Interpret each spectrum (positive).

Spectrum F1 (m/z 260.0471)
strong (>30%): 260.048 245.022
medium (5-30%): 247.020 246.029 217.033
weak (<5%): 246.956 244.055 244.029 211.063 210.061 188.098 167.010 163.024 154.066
Ranked ion formulas (unconfirmed): C14H11ClNO2+ 0.37. Retention time: 3.5 min.

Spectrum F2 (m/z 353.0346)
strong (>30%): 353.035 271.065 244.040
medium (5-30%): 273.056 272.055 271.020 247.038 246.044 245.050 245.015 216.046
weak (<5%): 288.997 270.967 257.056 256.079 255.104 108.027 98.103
Ranked ion formulas (unconfirmed): C15H14ClN2O4S+ 0.09. Retention time: 3.2 min.

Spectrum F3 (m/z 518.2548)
strong (>30%): 148.004
medium (5-30%): 502.231 500.212 486.266 484.242 465.276 464.284 462.275 340.268 [C20H38NOS+] 339.274 293.018 292.017 290.007 [C11H9NNaO5S+] 215.176 208.062 [C7H14NO4S+] 199.148 [C15H19+] 177.127 [C12H17O+] 126.021 [C2H8NO3S+]
Ion formula probably C26H41NNaO6S+. Class: Steroids and steroid derivatives. Retention time: 4.6 min.

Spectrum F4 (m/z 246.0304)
strong (>30%): 246.031 [C13H9ClNO2+ precursor] 211.063
medium (5-30%): 218.037 [C12H9ClNO+ (loss of CO)] 212.066 183.068
weak (<5%): 228.019 220.033 219.037 217.026 213.072 210.054 190.045 184.068 182.061 155.074 154.067
Ion C13H9ClNO2+, likely [M+H]+ of C13H8ClNO2; structure open. Retention time: 4.0 min.

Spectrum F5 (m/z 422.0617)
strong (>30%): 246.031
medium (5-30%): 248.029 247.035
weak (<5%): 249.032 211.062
Mass differences fit C6H8O6 to 246.031. Ranked ion formulas (unconfirmed): C19H17ClNO8+ 0.21. Retention time: 3.5 min.

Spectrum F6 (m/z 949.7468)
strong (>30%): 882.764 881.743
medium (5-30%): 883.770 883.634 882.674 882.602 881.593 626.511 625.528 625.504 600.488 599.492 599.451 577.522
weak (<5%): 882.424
Ion formula probably C58H102NaO8+. Another ion of the same compound would help confirm this. Retention time: 11.7 min.

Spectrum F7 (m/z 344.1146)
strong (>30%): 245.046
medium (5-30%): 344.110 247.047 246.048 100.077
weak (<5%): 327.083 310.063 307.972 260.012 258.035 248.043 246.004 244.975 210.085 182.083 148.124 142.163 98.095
Ranked ion formulas (unconfirmed): C18H18NO6+ 0.20. Retention time: 3.4 min.

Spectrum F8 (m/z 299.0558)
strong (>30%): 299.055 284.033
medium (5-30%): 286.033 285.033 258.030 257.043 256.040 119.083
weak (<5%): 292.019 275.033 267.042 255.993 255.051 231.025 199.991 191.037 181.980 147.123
Ion formula probably C16H11O6+. Retention time: 4.3 min.

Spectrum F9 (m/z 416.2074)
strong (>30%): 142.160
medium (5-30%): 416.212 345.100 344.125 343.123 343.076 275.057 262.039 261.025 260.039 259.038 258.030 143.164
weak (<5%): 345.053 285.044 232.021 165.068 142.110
By mass alone: 142.160 C9H20N+. Ranked ion formulas (unconfirmed): C23H31ClN3O2+ 0.14. Retention time: 3.3 min.

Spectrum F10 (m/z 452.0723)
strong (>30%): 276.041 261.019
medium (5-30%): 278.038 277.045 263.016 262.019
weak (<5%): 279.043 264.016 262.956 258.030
Mass differences fit C6H8O6 to 276.041. Ranked ion formulas (unconfirmed): C19H19NO10P+ 0.09. Retention time: 3.5 min.

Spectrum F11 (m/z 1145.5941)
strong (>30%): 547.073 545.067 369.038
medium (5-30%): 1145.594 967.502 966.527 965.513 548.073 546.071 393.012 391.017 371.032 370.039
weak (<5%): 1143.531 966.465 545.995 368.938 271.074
Ion formula probably C59H89N2O20+. Much of the strong signal is not assigned to this ion. Retention time: 9.1 min.

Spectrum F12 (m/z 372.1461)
strong (>30%): 247.043 245.046 [C13H9O5+]
medium (5-30%): 372.148 246.050 244.992
weak (<5%): 329.967 316.971 308.977 307.981 289.986 252.936 248.048 213.051 210.088 197.013 195.011 145.092 104.104
Ion formula probably C20H22NO6+. This scan alone may not settle the call. Retention time: 3.5 min.

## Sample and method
Source given for the study: animalia
Instrument: maXis
Preparation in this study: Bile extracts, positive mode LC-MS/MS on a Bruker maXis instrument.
Material: bile
Method: positive mode LC-MS/MS, maXis
Study: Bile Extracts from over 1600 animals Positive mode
